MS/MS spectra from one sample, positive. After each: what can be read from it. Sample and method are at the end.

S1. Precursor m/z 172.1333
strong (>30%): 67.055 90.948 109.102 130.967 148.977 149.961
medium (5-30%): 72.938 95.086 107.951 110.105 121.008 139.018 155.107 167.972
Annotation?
Ion C9H18NO2+, likely [M+NH4]+ of C9H14O2; structure open. Some main peaks are unassigned, so the spectrum may be mixed. Elutes at 0.0 min.

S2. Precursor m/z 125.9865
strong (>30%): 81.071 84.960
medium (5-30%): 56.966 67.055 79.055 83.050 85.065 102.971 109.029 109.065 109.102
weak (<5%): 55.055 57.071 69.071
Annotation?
Reads as inorganic or metal-containing ion. This scan alone may not settle the call. Elutes at 0.1 min.

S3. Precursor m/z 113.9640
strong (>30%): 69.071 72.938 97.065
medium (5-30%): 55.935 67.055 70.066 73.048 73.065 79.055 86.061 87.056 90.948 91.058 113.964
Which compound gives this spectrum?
Probably not a sample metabolite as such: iron adduct ion, FeC2H4NO+. This scan alone may not settle the call. Elutes at 0.0 min.

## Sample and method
Instrument: Q Exactive
Study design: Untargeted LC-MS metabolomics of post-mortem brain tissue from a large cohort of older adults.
Run type: blank
Dataset: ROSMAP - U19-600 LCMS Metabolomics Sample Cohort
